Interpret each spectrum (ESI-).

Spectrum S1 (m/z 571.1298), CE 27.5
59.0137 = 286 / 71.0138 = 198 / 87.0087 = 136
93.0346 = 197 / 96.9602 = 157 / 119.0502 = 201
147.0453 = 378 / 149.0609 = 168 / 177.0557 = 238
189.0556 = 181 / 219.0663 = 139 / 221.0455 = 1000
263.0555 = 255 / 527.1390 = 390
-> Tentative composition C24H27O16-.
Fragment ions: 221.0455 = C11H9O5-; 219.0663 = C12H11O4-; 189.0556 = C11H9O3-; 177.0557 = C10H9O3-; 149.0609 = C9H9O2-; 147.0453 = C9H7O2-; 119.0502 = C8H7O-; 93.0346 = C6H5O-; 87.0087 = C3H3O3-; 71.0138 = C3H3O2-; 59.0137 = C2H3O2-

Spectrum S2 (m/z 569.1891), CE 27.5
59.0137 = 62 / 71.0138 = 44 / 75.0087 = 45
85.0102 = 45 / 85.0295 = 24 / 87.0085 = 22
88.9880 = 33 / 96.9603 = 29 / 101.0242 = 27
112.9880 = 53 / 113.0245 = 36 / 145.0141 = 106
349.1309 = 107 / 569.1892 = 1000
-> Low-mass fragments fit 113.0245 C5H5O3-, 101.0242 C4H5O3-, 87.0085 C3H3O3-, 85.0295 C4H5O2-, 75.0087 C2H3O3-, 71.0138 C3H3O2-, 59.0137 C2H3O2-. No confident formula. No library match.

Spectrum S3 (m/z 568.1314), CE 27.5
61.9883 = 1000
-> Candidate ion formulas, none certain: C24H26NO15- (93% of fragment height). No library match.

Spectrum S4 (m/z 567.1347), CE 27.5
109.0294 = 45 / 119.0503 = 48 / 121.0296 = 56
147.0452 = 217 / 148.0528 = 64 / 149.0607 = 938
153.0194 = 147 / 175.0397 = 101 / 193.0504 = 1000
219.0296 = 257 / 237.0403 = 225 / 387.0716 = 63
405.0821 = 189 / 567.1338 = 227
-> Tentative composition C25H27O15-.
Fragment ions: 567.1338 = C25H27O15- (precursor); 405.0821 = C19H17O10- (C6H10O5 lost); 387.0716 = C19H15O9- (C6H12O6 lost); 237.0403 = C11H9O6-; 219.0296 = C11H7O5-; 193.0504 = C10H9O4-; 175.0397 = C10H7O3-; 153.0194 = C7H5O4-; 149.0607 = C9H9O2-; 147.0452 = C9H7O2-; 121.0296 = C7H5O2-; 119.0503 = C8H7O-; 109.0294 = C6H5O2-

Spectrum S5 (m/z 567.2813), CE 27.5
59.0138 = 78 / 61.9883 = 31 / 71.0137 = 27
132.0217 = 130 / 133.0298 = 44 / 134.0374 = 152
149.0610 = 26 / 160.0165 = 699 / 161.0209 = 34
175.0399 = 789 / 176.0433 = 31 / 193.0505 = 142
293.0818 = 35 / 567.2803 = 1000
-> Ion C29H43O11-, likely [M-H]- of C29H44O11; structure open.
Fragment ions: 567.2803 = C29H43O11- (precursor); 293.0818 = C18H13O4-; 193.0505 = C10H9O4-; 175.0399 = C10H7O3-; 134.0374 = C8H6O2-•; 133.0298 = C8H5O2-; 59.0138 = C2H3O2-

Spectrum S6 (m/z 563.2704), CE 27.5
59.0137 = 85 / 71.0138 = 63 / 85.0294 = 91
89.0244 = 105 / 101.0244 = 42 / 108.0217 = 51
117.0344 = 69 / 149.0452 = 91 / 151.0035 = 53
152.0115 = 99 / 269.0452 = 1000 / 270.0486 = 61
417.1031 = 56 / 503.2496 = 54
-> Tentative composition C26H43O13-.
Fragment ions: 503.2496 = C24H39O11- (C2H4O2 lost); 269.0452 = C15H9O5-; 149.0452 = C5H9O5-; 117.0344 = C8H5O-; 101.0244 = C4H5O3-; 89.0244 = C3H5O3-; 85.0294 = C4H5O2-; 71.0138 = C3H3O2-; 59.0137 = C2H3O2-

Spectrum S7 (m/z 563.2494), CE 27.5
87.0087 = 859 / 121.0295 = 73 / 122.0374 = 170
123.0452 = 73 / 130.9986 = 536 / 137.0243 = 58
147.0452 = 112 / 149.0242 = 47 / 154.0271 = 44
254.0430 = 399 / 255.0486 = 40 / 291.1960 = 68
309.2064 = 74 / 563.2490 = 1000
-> Tentative composition C29H39O11-.
Fragment ions: 563.2490 = C29H39O11- (precursor); 291.1960 = C18H27O3-; 254.0430 = C11H10O7-•; 149.0242 = C8H5O3-; 147.0452 = C9H7O2-; 137.0243 = C7H5O3-; 130.9986 = C4H3O5-; 123.0452 = C7H7O2-; 122.0374 = C7H6O2-•; 121.0295 = C7H5O2-; 87.0087 = C3H3O3-

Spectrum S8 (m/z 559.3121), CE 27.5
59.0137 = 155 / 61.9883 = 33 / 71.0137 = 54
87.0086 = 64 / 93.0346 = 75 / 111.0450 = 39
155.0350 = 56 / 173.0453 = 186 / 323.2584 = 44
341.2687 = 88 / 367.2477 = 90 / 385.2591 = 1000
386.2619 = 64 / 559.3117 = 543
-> Tentative composition C28H47O11-.
Fragment ions: 559.3117 = C28H47O11- (precursor); 385.2591 = C21H37O6- (C7H10O5 lost); 173.0453 = C7H9O5-; 155.0350 = C7H7O4-; 93.0346 = C6H5O-; 87.0086 = C3H3O3-; 71.0137 = C3H3O2-; 59.0137 = C2H3O2-

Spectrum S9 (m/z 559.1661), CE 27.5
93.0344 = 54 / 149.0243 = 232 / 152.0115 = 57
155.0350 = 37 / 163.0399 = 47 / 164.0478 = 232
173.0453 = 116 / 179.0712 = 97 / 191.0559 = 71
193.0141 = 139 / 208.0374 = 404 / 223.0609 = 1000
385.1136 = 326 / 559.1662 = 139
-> Ion C24H31O15-, likely [M-H]- of C24H32O15; structure open.
Fragment ions: 559.1662 = C24H31O15- (precursor); 385.1136 = C17H21O10- (C7H10O5 lost); 223.0609 = C11H11O5-; 208.0374 = C10H8O5-•; 193.0141 = C9H5O5-; 191.0559 = C7H11O6-; 179.0712 = C10H11O3-; 173.0453 = C7H9O5-; 164.0478 = C9H8O3-•; 163.0399 = C9H7O3-; 149.0243 = C8H5O3-; 93.0344 = C6H5O-

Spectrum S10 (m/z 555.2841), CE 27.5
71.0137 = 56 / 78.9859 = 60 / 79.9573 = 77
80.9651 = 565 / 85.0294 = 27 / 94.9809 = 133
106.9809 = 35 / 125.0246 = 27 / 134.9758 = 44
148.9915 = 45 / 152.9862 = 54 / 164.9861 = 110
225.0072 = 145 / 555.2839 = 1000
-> A weak lead: SQMG 16:0, C25H48O11S, [M-H]-.
Fragment ions: 555.2839 = C25H47O11S- (precursor); 225.0072 = C6H9O7S-; 164.9861 = C4H5O5S-; 152.9862 = C3H5O5S-; 148.9915 = C4H5O4S-; 134.9758 = C3H3O4S-; 125.0246 = C6H5O3-; 106.9809 = C2H3O3S-; 94.9809 = CH3O3S-; 85.0294 = C4H5O2-; 80.9651 = HO3S-; 78.9859 = CH3O2S-; 71.0137 = C3H3O2-

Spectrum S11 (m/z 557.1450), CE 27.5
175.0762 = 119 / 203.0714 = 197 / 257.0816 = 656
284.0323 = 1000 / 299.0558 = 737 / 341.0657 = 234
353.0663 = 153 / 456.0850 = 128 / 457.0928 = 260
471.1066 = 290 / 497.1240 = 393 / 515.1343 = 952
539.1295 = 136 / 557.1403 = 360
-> Tentative composition C31H25O10-.
Fragment ions: 557.1403 = C31H25O10- (precursor); 515.1343 = C29H23O9- (C2H2O lost); 497.1240 = C29H21O8- (C2H4O2 lost); 457.0928 = C26H17O8- (C5H8O2 lost); 456.0850 = C26H16O8-•; 353.0663 = C19H13O7-; 299.0558 = C16H11O6-; 284.0323 = C15H8O6-•; 257.0816 = C15H13O4-; 203.0714 = C12H11O3-; 175.0762 = C11H11O2-

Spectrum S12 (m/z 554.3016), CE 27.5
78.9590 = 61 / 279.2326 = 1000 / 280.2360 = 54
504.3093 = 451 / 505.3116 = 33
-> Likely the lipid LPC 18:2 (C26H50NO7P, [M+Cl]-).
Fragment ions: 279.2326 = C18H31O2-

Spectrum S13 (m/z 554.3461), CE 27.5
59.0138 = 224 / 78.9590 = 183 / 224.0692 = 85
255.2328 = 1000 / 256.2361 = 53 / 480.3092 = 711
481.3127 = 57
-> Likely the lipid LPC 16:0 (C24H50NO7P, [M+CH3COO]-).
Fragment ions: 480.3092 = C23H47NO7P- (C3H6O2 lost); 255.2328 = C16H31O2-; 224.0692 = C7H15NO5P-; 78.9590 = O3P-; 59.0138 = C2H3O2-

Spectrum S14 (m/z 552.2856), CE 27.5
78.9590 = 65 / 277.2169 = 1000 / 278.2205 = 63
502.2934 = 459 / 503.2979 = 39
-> A weak lead: LPC 18:3, C26H48NO7P, [M+Cl]-.
Fragment ions: 277.2169 = C18H29O2-

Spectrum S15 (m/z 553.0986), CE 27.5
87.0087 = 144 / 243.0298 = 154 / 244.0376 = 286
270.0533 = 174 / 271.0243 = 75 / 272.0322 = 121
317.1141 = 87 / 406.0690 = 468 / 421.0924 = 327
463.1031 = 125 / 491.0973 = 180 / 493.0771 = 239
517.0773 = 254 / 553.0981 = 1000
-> Tentative composition C27H21O13-.
Fragment ions: 553.0981 = C27H21O13- (precursor); 517.0773 = C27H17O11- (2 H2O lost); 493.0771 = C25H17O11- (C2H4O2 lost); 463.1031 = C25H19O9- (C2H2O4 lost); 421.0924 = C23H17O8- (C4H4O5 lost); 406.0690 = C22H14O8-•; 272.0322 = C14H8O6-•; 270.0533 = C15H10O5-•; 244.0376 = C13H8O5-•; 243.0298 = C13H7O5-; 87.0087 = C3H3O3-

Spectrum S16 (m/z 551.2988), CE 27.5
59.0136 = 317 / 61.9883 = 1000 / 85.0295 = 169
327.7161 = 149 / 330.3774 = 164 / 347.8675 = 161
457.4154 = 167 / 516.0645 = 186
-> Low-mass fragments fit 85.0295 C4H5O2-, 59.0136 C2H3O2-. Candidate ion formulas, none certain: C28H43N2O9- (49% of fragment height). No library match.

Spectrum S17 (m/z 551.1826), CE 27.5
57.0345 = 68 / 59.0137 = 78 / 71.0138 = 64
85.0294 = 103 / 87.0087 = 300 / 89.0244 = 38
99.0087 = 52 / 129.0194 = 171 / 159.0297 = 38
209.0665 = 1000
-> Low-mass fragments fit 99.0087 C4H3O3-, 87.0087 C3H3O3-, 85.0294 C4H5O2-, 71.0138 C3H3O2-, 59.0137 C2H3O2-, 57.0345 C3H5O-. Candidate ion formulas, none certain: C32H27N2O7- (100% of fragment height). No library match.

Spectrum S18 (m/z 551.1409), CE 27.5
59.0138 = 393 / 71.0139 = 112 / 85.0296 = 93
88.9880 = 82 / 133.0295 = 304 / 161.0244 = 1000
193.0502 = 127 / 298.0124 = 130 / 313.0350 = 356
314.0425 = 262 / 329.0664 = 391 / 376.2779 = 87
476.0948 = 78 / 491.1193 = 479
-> Tentative composition C25H27O14-.
Fragment ions: 491.1193 = C23H23O12- (C2H4O2 lost); 329.0664 = C17H13O7-; 313.0350 = C16H9O7-; 193.0502 = C10H9O4-; 161.0244 = C9H5O3-; 133.0295 = C8H5O2-; 88.9880 = C2HO4-; 85.0296 = C4H5O2-; 71.0139 = C3H3O2-; 59.0138 = C2H3O2-

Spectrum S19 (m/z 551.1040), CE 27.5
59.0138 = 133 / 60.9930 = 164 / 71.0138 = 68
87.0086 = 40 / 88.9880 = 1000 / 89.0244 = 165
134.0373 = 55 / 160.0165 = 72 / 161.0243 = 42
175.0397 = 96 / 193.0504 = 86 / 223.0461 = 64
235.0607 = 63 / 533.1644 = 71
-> Candidate ion formulas, none certain: C24H23O15- (95% of fragment height); C17H28O18P- (95% of fragment height). If right, neutral C24H24O15, [M-H]-. If C24H23O15-: main product ions: 235.0607 C12H11O5-, 223.0461 C7H11O8-, 193.0504 C10H9O4-, 175.0397 C10H7O3-, 161.0243 C9H5O3-, 89.0244 C3H5O3-, 88.9880 C2HO4-, 87.0086 C3H3O3-, 71.0138 C3H3O2-, 60.9930 CHO3-, 59.0138 C2H3O2-. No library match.

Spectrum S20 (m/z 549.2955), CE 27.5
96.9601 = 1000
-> Candidate ion formulas, none certain: C23H49O12S- (93% of fragment height). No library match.

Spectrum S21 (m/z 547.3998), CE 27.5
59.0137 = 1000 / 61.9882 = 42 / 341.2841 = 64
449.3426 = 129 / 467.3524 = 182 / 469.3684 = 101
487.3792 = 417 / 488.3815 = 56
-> Tentative composition C33H55O6-.
Fragment ions: 487.3792 = C31H51O4- (C2H4O2 lost); 469.3684 = C31H49O3- (C2H6O3 lost); 467.3524 = C31H47O3- (C2H8O3 lost); 449.3426 = C31H45O2- (C2H10O4 lost); 59.0137 = C2H3O2-

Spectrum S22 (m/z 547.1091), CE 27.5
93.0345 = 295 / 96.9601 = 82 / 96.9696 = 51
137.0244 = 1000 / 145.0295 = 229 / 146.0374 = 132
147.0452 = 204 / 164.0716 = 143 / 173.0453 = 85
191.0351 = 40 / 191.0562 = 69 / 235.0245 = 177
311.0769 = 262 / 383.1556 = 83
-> Tentative composition C25H23O14-.
Fragment ions: 311.0769 = C14H15O8-; 235.0245 = C11H7O6-; 191.0562 = C7H11O6-; 191.0351 = C10H7O4-; 173.0453 = C7H9O5-; 147.0452 = C9H7O2-; 146.0374 = C9H6O2-•; 145.0295 = C9H5O2-; 137.0244 = C7H5O3-; 93.0345 = C6H5O-

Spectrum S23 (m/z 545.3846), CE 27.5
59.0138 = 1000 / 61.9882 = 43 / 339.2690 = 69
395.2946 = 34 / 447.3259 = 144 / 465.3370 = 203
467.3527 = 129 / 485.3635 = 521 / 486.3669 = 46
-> Tentative composition C33H53O6-.
Fragment ions: 485.3635 = C31H49O4- (C2H4O2 lost); 467.3527 = C31H47O3- (C2H6O3 lost); 465.3370 = C31H45O3- (C2H8O3 lost); 339.2690 = C24H35O-; 59.0138 = C2H3O2-

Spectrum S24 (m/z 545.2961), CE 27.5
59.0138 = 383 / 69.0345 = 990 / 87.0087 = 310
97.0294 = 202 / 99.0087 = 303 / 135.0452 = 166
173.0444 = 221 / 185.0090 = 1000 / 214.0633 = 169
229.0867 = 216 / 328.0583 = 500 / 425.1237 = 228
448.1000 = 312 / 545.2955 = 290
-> Low-mass fragments fit 99.0087 C4H3O3-, 97.0294 C5H5O2-, 87.0087 C3H3O3-, 69.0345 C4H5O-, 59.0138 C2H3O2-. No confident formula. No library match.

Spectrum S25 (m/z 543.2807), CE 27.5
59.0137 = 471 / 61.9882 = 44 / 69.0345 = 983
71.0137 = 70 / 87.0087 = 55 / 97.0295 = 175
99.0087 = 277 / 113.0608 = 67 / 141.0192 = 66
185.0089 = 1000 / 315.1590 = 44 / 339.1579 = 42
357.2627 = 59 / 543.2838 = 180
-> Tentative composition C27H43O11-.
Fragment ions: 543.2838 = C27H43O11- (precursor); 185.0089 = C7H5O6-; 141.0192 = C6H5O4-; 113.0608 = C6H9O2-; 99.0087 = C4H3O3-; 97.0295 = C5H5O2-; 87.0087 = C3H3O3-; 71.0137 = C3H3O2-; 69.0345 = C4H5O-; 59.0137 = C2H3O2-

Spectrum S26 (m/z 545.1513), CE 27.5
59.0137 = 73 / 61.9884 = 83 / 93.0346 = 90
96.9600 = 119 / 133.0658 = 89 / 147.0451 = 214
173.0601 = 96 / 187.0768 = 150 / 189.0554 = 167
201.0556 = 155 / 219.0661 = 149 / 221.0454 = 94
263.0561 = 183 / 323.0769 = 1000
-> Ion C23H29O15-, likely [M+CH3COO]- of C21H26O13; structure open.
Fragment ions: 323.0769 = C15H15O8-; 263.0561 = C13H11O6-; 221.0454 = C11H9O5-; 219.0661 = C12H11O4-; 201.0556 = C12H9O3-; 189.0554 = C11H9O3-; 187.0768 = C12H11O2-; 147.0451 = C9H7O2-; 133.0658 = C9H9O-; 93.0346 = C6H5O-; 59.0137 = C2H3O2-
Ranked candidates for C21H26O13 [M+CH3COO]-: O=C1CC(c2ccc(OC3OC(CO)C(O)C(O)C3O)cc2)C2(O1)C(=O)OC(C(O)CO)C2O 13%; none of these 87%

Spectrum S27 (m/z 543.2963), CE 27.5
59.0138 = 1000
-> Ion C31H43O8-, likely [M-H]- of C31H44O8; structure open.
Fragment ions: 59.0138 = C2H3O2-

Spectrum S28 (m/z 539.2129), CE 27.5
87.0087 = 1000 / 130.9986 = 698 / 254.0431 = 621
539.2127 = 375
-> Ion C26H35O12-, likely [M-H]- of C26H36O12; structure open.
Fragment ions: 539.2127 = C26H35O12- (precursor); 254.0431 = C11H10O7-•; 130.9986 = C4H3O5-; 87.0087 = C3H3O3-

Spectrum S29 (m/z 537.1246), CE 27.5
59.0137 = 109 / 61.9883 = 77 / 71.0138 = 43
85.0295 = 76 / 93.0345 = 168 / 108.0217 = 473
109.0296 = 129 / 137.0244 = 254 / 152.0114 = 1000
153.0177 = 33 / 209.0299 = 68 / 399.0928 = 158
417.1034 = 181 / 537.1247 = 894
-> [M-H]- of C24H26O14; probably O=C(OCC1(O)COC(OC2C(Oc3ccc(O)c(C(=O)O)c3)OCC(O)C2O)C1O)c1ccc(O)cc1 or a near isomer.
Fragment ions: 537.1247 = C24H25O14- (precursor); 417.1034 = C17H21O12- (C7H4O2 lost); 399.0928 = C17H19O11- (C7H6O3 lost); 209.0299 = C6H9O8-; 152.0114 = C7H4O4-•; 137.0244 = C7H5O3-; 109.0296 = C6H5O2-; 108.0217 = C6H4O2-•; 93.0345 = C6H5O-; 85.0295 = C4H5O2-; 71.0138 = C3H3O2-; 59.0137 = C2H3O2-
Ranked candidates for C24H26O14 [M-H]-: O=C(OCC1(O)COC(OC2C(Oc3ccc(O)c(C(=O)O)c3)OCC(O)C2O)C1O)c1ccc(O)cc1 72%; none of these 28%
